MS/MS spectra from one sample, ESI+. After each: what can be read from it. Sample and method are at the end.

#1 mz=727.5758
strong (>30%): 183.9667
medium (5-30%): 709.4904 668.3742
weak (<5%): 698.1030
Ion formula C41H80N2O6P+; adduct and structure open. This scan alone may not settle the call. It comes off at 1024 s.

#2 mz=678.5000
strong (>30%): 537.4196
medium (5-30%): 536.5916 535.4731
Reads as inorganic or metal-containing ion. This scan alone may not settle the call. It comes off at 1081 s.

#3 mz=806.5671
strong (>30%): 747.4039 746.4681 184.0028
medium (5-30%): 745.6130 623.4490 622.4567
Tentative composition C46H81NO8P+. This scan alone may not settle the call. Some main peaks are unassigned, so the spectrum may be mixed. It comes off at 1060 s.

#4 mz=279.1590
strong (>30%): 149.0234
Ion C16H23O4+, likely [M+H]+ of C16H22O4; structure open. Likely class: Benzene and substituted derivatives. It comes off at 1079 s.
Structure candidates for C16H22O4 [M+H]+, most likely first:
- Dibutyl phthalate, CCCCOC(=O)c1ccccc1C(=O)OCCCC: 0.27
- Diisobutyl phthalate, CC(C)COC(=O)c1ccccc1C(=O)OCC(C)C: 0.05
- Octyl hydrogen phthalate, CCCCCCCCOC(=O)c1ccccc1C(=O)O: 0.05
- other: 0.63
Peak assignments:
- 149.0234 = C8H5O3+ (C8H18O lost)

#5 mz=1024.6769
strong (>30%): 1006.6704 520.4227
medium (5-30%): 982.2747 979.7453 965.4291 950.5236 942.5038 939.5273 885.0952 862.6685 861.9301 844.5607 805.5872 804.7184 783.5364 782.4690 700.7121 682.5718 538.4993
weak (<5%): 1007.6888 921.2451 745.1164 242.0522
Tentative composition C52H98NO18+. It comes off at 1063 s.
Structure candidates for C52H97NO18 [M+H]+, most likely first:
- CCCCCCCCCCCCCC=CC(O)C(COC1OC(CO)C(OC2OC(CO)C(OC3OC(CO)C(O)C(O)C3O)C(O)C2O)C(O)C1O)NC(=O)CCCCCCCCCCCCCCC: 0.30
- CCCCCCCCCCCCCC=CC(O)C(COC1OC(COC2OC(COC3OC(CO)C(O)C(O)C3O)C(O)C(O)C2O)C(O)C(O)C1O)NC(=O)CCCCCCCCCCCCCCC: 0.04
- other: 0.66
Peak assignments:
- 1006.6704 = C52H96NO17+ (H2O lost)
- 844.5607 = C41H82NO16+ (C11H16O2 lost)
- 782.4690 = C38H70O16+•

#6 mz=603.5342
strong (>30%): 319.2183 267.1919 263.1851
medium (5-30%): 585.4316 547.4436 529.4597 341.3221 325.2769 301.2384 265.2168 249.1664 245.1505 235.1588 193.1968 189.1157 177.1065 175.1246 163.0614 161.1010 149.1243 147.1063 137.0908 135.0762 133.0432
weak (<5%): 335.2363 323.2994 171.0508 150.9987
Tentative composition C39H71O4+. This scan alone may not settle the call. Some main peaks are unassigned, so the spectrum may be mixed. It comes off at 1027 s.

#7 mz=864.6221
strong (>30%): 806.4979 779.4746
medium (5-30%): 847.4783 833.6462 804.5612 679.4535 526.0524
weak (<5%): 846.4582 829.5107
Tentative composition C46H90NO11S+. This scan alone may not settle the call. Some main peaks are unassigned, so the spectrum may be mixed. It comes off at 1036 s.

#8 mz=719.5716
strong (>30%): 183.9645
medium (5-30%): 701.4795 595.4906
Likely the lipid SM 34:1;O3 (C39H79N2O7P, [M+H]+). This scan alone may not settle the call. It comes off at 1047 s.
Peak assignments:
- 183.9645 = C2H3NO7P+

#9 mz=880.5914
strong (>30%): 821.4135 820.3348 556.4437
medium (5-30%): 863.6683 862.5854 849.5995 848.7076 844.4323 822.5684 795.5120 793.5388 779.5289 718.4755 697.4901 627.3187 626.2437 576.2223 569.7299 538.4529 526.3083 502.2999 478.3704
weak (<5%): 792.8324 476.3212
Tentative composition C45H87NO13P+. This scan alone may not settle the call. It comes off at 1025 s.

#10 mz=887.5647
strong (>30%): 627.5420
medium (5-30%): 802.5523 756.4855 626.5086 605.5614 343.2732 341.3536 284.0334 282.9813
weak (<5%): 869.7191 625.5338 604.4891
Ion formula C47H84O13P+; adduct and structure open. It comes off at 1020 s.

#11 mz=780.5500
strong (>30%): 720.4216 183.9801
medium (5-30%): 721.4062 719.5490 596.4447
A weak lead: PC 36:5, C44H78NO8P, [M+H]+. This scan alone may not settle the call. It comes off at 1053 s.
Peak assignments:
- 596.4447 = C34H63NO5P+ (C10H16O3 lost)

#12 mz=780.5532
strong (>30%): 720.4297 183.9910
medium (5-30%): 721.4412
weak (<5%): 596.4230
Tentative composition C44H79NO8P+. This scan alone may not settle the call. It comes off at 1031 s.

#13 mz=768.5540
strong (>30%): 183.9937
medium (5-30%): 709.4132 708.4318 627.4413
Tentative composition C43H79NO8P+. It comes off at 1066 s.

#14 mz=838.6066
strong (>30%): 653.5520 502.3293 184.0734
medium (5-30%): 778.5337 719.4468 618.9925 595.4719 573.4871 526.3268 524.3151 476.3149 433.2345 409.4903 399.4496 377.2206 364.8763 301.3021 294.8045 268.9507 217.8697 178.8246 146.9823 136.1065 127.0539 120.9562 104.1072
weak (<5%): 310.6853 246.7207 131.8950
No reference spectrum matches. No confident formula. Low-mass fragments fit 127.0539 C10H7+, 104.1072 C5H14NO+. It comes off at 1039 s.

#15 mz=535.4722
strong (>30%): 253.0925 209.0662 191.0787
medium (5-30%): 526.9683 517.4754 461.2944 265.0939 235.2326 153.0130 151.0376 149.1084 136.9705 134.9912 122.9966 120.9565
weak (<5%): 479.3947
Ion formula C34H63O4+; adduct and structure open. This scan alone may not settle the call. Some main peaks are unassigned, so the spectrum may be mixed. It comes off at 1078 s.

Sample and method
Organism or sample type: Homo sapiens
Mass spectrometer: LTQ Velos ETD
Study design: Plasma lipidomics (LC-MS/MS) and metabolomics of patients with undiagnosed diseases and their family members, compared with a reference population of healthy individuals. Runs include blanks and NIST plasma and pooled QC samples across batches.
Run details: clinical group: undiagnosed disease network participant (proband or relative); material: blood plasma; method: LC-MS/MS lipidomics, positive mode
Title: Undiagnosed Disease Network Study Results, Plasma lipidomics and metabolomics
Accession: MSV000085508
